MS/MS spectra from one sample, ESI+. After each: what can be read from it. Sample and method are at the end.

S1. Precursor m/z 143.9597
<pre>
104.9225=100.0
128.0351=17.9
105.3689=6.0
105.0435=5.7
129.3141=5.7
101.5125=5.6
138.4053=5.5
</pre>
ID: Reads as inorganic or metal-containing ion. A better scan would help confirm this. It comes off at 635 s.

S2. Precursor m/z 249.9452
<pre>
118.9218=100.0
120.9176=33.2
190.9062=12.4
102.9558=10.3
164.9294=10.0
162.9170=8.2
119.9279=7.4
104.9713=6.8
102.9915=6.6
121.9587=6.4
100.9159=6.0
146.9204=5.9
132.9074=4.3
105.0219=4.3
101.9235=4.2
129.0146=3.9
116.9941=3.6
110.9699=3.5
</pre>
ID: Reads as inorganic or metal-containing ion. It comes off at 648 s.

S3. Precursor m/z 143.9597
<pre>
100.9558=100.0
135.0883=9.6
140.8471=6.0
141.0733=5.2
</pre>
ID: Reads as inorganic or metal-containing ion. It comes off at 683 s.

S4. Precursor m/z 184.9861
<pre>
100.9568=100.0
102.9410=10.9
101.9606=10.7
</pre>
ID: Reads as inorganic or metal-containing ion. It comes off at 697 s.

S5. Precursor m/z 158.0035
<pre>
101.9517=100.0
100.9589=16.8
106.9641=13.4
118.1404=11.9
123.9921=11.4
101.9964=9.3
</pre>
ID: Reads as inorganic or metal-containing ion. It comes off at 711 s.

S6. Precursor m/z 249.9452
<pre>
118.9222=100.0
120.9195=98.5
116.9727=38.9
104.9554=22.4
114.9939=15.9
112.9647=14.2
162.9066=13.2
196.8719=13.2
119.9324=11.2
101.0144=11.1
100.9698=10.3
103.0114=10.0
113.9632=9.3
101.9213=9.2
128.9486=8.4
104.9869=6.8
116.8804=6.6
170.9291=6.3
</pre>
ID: Reads as inorganic or metal-containing ion. It comes off at 735 s.

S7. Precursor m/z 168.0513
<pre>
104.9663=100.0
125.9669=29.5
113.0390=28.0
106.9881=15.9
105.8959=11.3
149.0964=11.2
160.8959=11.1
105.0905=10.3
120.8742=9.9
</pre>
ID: No annotation. It comes off at 739 s.

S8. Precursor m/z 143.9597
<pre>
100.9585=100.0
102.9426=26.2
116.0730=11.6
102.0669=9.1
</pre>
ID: Reads as inorganic or metal-containing ion. It comes off at 760 s.

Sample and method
MS platform: 6530 QTOF/MS
Run type: blank
Title: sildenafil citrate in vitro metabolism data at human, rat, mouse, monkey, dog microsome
Tags: sildenafil, liver microsome, metabolite, metabolism
